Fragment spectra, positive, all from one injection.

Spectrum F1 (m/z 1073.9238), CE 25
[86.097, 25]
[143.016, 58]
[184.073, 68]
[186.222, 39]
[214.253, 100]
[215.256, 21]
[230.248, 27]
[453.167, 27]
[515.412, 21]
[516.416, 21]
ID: Low-mass fragments fit 86.097 C5H12N+.

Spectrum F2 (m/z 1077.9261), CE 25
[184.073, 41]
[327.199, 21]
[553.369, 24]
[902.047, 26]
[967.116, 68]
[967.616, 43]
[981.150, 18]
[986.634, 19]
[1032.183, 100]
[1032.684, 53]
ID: Unknown.

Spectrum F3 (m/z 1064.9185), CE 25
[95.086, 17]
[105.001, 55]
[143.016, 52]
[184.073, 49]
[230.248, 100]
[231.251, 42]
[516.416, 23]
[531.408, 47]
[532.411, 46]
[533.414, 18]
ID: Low-mass fragments fit 95.086 C7H11+.

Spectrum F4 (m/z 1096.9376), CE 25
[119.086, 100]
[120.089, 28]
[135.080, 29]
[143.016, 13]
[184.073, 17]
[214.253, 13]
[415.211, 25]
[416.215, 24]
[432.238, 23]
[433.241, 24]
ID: No annotation.

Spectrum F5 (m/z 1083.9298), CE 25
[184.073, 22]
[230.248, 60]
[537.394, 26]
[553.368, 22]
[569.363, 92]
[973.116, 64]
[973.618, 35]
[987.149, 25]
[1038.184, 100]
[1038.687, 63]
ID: Unassigned.

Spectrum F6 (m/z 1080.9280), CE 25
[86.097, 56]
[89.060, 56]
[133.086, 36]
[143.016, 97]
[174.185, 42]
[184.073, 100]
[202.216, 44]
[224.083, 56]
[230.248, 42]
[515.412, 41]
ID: Low-mass fragments fit 89.060 C4H9O2+, 86.097 C5H12N+. Often a marker: 89.060 (polyethylene glycol unit); isomers are possible.

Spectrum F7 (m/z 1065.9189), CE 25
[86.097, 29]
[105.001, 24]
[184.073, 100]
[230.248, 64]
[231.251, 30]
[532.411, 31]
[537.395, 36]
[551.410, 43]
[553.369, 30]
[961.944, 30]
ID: Low-mass fragments fit 86.097 C5H12N+.

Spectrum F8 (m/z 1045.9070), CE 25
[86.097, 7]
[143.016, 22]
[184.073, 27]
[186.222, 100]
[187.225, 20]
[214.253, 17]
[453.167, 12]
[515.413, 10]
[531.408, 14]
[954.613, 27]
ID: Low-mass fragments fit 86.097 C5H12N+.

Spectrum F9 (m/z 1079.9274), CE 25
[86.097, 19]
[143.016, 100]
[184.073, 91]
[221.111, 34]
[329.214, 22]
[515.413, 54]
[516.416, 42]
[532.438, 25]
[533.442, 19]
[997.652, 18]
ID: Low-mass fragments fit 86.097 C5H12N+.

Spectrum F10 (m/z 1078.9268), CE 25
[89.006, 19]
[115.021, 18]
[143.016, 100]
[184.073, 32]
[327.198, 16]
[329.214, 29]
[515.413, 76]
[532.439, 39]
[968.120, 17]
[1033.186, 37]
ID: No annotation.

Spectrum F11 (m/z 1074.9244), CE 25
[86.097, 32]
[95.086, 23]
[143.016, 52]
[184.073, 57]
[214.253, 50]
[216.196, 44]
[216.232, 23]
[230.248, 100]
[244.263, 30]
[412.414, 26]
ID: Low-mass fragments fit 95.086 C7H11+, 86.097 C5H12N+.

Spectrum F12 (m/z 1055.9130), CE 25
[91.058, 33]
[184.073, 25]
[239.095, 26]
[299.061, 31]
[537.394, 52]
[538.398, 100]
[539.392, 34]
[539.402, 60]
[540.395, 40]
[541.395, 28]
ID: No annotation.

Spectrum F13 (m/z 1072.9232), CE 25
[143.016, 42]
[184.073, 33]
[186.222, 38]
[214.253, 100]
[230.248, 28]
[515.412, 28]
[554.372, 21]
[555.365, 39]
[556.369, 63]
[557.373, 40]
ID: Unknown.

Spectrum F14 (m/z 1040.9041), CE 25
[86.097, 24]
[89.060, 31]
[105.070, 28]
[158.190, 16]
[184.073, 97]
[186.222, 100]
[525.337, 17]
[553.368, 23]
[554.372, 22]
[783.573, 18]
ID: Low-mass fragments fit 105.070 C8H9+, 89.060 C4H9O2+, 86.097 C5H12N+. Often a marker: 89.060 (polyethylene glycol unit); isomers are possible.

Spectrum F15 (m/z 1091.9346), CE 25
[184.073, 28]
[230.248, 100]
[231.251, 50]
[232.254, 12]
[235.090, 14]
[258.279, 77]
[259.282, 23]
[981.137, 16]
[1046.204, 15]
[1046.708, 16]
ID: No annotation.

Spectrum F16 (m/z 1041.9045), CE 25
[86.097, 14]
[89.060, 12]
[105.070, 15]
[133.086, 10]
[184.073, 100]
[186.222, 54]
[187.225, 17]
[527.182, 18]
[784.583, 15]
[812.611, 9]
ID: Low-mass fragments fit 105.070 C8H9+, 89.060 C4H9O2+, 86.097 C5H12N+.

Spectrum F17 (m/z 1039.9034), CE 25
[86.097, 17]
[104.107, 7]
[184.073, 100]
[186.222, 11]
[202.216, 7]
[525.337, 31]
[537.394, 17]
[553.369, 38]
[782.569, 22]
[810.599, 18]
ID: Low-mass fragments fit 104.107 C5H14NO+, 86.097 C5H12N+.

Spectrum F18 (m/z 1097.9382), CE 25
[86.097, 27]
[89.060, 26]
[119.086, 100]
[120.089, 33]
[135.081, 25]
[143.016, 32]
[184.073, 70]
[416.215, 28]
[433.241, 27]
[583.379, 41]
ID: Low-mass fragments fit 89.060 C4H9O2+, 86.097 C5H12N+. Often a marker: 89.060 (polyethylene glycol unit); isomers are possible.

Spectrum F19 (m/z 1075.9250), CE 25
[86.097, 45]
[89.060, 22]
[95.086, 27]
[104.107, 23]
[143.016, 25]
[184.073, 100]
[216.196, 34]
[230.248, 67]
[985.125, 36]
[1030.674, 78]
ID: Low-mass fragments fit 104.107 C5H14NO+, 95.086 C7H11+, 86.097 C5H12N+. Often a marker: 104.107 (choline); isomers are possible.

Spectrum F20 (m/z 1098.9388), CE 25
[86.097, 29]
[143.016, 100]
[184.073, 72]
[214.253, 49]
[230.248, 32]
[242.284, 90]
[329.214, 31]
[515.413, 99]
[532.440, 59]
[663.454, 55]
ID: Low-mass fragments fit 86.097 C5H12N+.

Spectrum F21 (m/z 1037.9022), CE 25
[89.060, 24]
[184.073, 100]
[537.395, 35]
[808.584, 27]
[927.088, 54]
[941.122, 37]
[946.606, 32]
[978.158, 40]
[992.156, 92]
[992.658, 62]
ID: Low-mass fragments fit 89.060 C4H9O2+. Often a marker: 89.060 (polyethylene glycol unit); isomers are possible.

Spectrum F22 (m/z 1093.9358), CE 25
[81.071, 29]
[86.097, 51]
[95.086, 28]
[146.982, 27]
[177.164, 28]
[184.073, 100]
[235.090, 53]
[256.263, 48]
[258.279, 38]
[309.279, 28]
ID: Low-mass fragments fit 95.086 C7H11+, 86.097 C5H12N+, 81.071 C6H9+.

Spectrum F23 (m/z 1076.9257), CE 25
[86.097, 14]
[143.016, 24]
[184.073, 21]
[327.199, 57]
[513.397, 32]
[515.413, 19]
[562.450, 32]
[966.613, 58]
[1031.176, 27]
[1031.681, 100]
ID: Low-mass fragments fit 86.097 C5H12N+.

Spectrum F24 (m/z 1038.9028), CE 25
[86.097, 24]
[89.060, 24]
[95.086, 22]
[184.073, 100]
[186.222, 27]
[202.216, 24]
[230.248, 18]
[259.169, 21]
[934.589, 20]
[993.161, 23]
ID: Low-mass fragments fit 95.086 C7H11+, 89.060 C4H9O2+, 86.097 C5H12N+. Often a marker: 89.060 (polyethylene glycol unit); isomers are possible.

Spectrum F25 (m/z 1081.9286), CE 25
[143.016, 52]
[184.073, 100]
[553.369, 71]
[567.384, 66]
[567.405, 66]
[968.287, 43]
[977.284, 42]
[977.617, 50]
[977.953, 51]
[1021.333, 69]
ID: No annotation.

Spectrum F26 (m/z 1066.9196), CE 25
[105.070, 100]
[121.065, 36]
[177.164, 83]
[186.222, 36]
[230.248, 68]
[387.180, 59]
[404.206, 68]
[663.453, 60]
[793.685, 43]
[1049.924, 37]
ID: Low-mass fragments fit 105.070 C8H9+.

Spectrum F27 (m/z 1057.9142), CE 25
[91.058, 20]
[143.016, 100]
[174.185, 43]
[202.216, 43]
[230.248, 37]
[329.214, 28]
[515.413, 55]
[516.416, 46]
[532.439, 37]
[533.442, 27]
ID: Not annotated.

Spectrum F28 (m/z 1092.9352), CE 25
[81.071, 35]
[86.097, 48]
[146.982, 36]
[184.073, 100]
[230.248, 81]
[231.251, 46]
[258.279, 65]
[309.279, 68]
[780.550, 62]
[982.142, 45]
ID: Low-mass fragments fit 86.097 C5H12N+, 81.071 C6H9+.

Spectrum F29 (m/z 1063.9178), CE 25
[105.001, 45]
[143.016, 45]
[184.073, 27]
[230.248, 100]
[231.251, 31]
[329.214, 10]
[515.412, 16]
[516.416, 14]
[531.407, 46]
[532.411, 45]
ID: No annotation.

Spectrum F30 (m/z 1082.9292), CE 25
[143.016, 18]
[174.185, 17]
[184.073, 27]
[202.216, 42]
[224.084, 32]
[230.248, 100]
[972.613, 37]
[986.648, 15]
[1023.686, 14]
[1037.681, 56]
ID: No annotation.

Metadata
Sample origin: Mus musculus
Acquired on: Thermo Q Exactive Plus Orbitrap
Treatment: vehicle (PBS)
Material: liver
Time: 12 weeks
This injection: chromatography: None (Direct infusion); condition: PBS; sample source: Liver
Data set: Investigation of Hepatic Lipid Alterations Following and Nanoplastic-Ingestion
